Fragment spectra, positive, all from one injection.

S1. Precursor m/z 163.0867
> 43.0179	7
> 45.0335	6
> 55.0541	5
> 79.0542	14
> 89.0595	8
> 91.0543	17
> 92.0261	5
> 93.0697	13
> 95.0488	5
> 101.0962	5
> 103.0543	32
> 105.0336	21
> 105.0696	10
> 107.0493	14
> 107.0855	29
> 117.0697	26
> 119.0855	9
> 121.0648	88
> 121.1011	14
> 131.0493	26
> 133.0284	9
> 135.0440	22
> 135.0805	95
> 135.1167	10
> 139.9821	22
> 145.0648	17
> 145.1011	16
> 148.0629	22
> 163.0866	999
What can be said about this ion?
C9H11N2O+; most likely C9H10N2O as [M+H]+. No structure assigned. Eluted at 177 s.

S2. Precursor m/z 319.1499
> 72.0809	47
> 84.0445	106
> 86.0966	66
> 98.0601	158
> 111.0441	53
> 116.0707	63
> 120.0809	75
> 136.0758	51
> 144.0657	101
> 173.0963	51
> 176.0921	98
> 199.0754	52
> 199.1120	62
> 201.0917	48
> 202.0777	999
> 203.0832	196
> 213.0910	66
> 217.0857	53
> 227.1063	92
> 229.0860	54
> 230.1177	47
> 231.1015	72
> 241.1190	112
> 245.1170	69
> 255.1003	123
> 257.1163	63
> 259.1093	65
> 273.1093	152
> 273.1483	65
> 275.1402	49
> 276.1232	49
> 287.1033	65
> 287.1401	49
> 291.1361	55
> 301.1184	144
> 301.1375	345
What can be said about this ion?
Tentative composition C13H23N2O7+. The call may need more than this one scan. Eluted at 177 s.

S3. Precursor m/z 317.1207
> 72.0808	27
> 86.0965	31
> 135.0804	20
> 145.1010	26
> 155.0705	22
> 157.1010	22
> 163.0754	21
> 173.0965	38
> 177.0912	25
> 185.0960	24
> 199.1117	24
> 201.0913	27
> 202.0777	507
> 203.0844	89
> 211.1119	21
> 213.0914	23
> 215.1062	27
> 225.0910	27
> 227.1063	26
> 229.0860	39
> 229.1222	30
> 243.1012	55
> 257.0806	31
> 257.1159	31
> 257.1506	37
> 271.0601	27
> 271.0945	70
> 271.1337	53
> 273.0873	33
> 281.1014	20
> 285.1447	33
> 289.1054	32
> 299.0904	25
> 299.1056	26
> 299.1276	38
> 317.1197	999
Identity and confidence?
Reads as calcium adduct ion (CaC12H25N2O3S+). Eluted at 178 s.

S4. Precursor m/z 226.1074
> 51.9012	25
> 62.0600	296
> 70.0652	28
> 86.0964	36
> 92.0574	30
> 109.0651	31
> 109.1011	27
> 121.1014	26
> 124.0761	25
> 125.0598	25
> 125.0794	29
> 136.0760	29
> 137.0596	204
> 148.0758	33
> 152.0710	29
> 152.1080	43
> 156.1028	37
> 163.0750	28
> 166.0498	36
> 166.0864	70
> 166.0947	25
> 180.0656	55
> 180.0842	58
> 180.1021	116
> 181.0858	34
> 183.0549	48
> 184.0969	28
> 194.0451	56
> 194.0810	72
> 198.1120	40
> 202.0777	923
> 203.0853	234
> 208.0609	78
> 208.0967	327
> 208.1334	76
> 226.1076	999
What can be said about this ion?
Neutral losses: H2O to 208.0967, CH2O2 to 180.1021. C11H16NO4+; most likely C11H15NO4 as [M+H]+. No structure assigned. Eluted at 179 s.

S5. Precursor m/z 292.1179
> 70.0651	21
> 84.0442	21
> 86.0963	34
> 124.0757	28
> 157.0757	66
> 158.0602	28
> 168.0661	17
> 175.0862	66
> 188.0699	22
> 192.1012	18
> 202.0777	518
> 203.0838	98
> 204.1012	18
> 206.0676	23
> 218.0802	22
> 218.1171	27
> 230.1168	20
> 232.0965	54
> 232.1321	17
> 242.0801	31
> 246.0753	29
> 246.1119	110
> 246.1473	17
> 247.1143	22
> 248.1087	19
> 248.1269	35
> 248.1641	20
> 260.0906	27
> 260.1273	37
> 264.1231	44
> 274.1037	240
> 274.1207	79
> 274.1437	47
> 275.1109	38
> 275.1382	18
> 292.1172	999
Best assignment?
Neutral losses: CH2O2 to 246.1119, C2H4O2 to 232.0965. The ion is C15H18NO5+. A better scan would help confirm this. Eluted at 180 s.

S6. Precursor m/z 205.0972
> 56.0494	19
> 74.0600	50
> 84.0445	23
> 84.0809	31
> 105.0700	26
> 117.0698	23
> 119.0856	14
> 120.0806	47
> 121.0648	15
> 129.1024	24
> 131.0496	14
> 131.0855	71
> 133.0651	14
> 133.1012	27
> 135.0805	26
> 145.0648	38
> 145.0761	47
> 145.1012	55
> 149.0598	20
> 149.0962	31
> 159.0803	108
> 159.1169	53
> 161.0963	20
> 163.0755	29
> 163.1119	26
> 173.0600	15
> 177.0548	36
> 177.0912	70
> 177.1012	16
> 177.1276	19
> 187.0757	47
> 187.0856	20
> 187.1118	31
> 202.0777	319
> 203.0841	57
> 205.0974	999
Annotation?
Neutral losses: C2H4O2 to 145.0761. Fragment formulas: 145.0761 C9H9N2+, 131.0855 C10H11+, 74.0600 C3H8NO+. Tentative composition C11H13N2O2+. Eluted at 180 s.

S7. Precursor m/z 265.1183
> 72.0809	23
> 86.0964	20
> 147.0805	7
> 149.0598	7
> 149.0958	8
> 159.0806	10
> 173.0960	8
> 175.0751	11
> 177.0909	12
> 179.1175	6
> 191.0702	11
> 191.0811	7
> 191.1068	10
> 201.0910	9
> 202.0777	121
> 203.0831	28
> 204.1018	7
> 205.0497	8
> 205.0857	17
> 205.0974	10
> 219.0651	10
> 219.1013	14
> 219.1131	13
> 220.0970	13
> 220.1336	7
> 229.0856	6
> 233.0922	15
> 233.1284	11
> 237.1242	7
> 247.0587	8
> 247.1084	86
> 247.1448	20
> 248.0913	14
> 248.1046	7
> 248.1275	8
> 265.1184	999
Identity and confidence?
Neutral losses: NH3 to 248.0913, H2O to 247.1084, CH4O to 233.0922, CH2O2 to 219.1131. Peaks explained: 247.1084 C13H15N2O3+, 86.0964 C5H12N+, 72.0809 C4H10N+. Tentative composition C13H17N2O4+. Eluted at 181 s.

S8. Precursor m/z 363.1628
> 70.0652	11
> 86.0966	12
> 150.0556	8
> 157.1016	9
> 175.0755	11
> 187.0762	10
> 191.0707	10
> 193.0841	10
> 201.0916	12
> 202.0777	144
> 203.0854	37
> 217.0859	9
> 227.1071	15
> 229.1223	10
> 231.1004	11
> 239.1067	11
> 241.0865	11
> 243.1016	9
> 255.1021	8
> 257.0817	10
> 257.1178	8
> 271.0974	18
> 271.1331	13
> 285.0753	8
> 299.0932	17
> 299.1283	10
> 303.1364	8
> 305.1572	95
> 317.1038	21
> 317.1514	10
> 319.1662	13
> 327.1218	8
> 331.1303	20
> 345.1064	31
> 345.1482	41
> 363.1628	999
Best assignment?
Reads as calcium adduct ion (CaC14H31N2O4S+). Eluted at 182 s.

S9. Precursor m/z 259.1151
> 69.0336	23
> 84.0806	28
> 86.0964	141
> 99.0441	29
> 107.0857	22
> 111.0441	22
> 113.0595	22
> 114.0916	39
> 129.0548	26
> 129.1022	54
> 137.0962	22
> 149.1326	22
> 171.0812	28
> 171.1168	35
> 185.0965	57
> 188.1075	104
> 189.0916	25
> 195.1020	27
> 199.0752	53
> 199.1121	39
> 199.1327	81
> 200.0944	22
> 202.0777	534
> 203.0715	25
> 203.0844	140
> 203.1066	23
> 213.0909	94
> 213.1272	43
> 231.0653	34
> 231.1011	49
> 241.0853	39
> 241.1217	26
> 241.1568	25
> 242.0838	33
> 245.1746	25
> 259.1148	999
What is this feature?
Small ions: 171.1168 C13H15+, 129.1022 C6H13N2O+, 114.0916 C6H12NO+, 86.0964 C5H12N+, 84.0806 C5H10N+. Formula: undetermined. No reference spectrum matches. Eluted at 182 s.

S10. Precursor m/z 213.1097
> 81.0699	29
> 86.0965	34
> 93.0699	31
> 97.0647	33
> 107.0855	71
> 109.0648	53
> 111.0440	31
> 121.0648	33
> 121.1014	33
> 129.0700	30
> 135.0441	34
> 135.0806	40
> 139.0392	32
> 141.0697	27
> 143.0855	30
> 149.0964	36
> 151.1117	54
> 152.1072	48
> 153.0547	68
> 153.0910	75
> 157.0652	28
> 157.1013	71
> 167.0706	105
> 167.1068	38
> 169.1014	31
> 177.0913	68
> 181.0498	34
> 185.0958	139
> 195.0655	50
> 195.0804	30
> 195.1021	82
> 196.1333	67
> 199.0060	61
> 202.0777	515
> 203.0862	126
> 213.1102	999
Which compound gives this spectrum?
Small ions: 167.0706 C9H11O3+, 153.0547 C8H9O3+, 139.0392 C7H7O3+. Formula: undetermined. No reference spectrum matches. Eluted at 183 s.

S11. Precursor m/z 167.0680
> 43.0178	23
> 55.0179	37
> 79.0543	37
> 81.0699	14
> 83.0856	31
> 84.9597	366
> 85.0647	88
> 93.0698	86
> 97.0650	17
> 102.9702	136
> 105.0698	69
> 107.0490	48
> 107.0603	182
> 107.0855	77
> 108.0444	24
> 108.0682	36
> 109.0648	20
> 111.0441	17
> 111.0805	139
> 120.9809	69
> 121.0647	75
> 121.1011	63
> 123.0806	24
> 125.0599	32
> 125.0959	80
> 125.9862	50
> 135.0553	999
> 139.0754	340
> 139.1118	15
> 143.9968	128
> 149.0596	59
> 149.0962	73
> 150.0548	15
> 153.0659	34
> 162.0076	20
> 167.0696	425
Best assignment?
Small ions: 111.0805 C7H11O+, 107.0603 C6H7N2+, 85.0647 C5H9O+. Formula: undetermined. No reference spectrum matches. Eluted at 183 s.

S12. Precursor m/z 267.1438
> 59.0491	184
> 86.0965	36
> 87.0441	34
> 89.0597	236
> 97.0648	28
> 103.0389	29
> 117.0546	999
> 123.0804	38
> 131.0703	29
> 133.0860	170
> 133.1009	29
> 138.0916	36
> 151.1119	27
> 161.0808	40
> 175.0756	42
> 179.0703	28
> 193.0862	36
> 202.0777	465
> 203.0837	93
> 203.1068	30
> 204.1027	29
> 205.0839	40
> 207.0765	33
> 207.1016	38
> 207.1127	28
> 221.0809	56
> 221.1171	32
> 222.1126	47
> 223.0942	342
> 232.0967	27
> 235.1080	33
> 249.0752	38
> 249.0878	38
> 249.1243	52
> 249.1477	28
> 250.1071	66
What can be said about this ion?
Small ions: 133.0860 C6H13O3+, 117.0546 C5H9O3+, 89.0597 C4H9O2+, 59.0491 C3H7O+. Formula: undetermined. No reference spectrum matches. Eluted at 185 s.

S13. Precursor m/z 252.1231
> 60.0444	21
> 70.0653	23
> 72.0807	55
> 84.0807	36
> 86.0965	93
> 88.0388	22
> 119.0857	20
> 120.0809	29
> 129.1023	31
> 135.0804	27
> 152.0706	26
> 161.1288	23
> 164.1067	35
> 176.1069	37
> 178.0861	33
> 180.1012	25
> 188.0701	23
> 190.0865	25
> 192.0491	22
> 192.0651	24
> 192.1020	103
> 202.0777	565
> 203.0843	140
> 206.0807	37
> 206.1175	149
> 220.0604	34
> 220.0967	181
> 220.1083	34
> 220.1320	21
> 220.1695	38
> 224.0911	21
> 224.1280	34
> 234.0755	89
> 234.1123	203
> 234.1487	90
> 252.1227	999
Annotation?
Neutral losses: H2O to 234.1123, CH4O to 220.0967, CH2O2 to 206.1175, C2H4O2 to 192.1020. Assigned ions: 234.1123 C13H16NO3+, 220.0967 C12H14NO3+, 206.1175 C12H16NO2+, 192.1020 C11H14NO2+. C13H18NO4+; most likely C13H17NO4 as [M+H]+. No structure assigned. Eluted at 186 s.

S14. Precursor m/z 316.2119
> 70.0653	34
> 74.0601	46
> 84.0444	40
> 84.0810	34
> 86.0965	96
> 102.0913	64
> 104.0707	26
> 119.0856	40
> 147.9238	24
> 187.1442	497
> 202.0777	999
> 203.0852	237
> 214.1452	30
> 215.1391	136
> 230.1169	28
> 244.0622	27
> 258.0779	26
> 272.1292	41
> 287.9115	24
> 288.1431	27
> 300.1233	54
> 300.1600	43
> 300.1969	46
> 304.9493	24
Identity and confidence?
Tentative composition C16H30NO5+. A better scan would help confirm this. Some main peaks are unassigned, so the spectrum may be mixed. Eluted at 187 s.

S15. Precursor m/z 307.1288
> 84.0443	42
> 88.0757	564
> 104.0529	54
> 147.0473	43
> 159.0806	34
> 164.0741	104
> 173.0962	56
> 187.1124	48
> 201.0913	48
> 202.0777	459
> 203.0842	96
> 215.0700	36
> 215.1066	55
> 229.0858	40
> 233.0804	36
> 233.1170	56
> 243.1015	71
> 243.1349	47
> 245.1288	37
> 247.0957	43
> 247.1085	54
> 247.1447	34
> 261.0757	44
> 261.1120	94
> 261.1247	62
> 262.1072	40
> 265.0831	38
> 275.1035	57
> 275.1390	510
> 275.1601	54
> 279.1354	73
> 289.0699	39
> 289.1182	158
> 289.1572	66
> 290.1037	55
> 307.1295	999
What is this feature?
Neutral losses: H2O to 289.1182, CH4O to 275.1035. Tentative composition C15H19N2O5+. The call may need more than this one scan. Eluted at 191 s.

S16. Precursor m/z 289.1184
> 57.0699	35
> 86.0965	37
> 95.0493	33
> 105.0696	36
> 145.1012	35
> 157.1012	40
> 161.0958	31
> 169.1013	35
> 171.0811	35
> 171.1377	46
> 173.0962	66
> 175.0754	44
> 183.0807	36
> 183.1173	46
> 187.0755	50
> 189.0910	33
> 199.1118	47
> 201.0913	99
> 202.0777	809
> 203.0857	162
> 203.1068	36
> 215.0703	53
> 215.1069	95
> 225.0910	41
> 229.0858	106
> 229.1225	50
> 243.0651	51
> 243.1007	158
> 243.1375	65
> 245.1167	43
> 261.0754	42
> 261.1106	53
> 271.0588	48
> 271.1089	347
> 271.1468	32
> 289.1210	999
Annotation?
Neutral losses: H2O to 271.1089. Small ions: 171.1377 C10H19O2+. Formula: undetermined. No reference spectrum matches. Eluted at 191 s.

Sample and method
Listed for the study as a whole: Synechococcus, environmental samples
Instrument: Orbitrap Exploris 480
Study design: An interlaboratory ring trial of LC-MS/MS on dissolved organic matter (DOM) from seawater mixed with a Synechococcus algal extract at defined proportions. The design compares sample mixes of marine DOM and algal extract, with blanks and QC mixes, to test reproducibility across laboratories.
Sample: material: marine DOM extract only; method: Pos mode, MS2, Orbitrap Exploris 480, C18
Study: DOM Interlab Ring Trial LCMS - Lab 26
MassIVE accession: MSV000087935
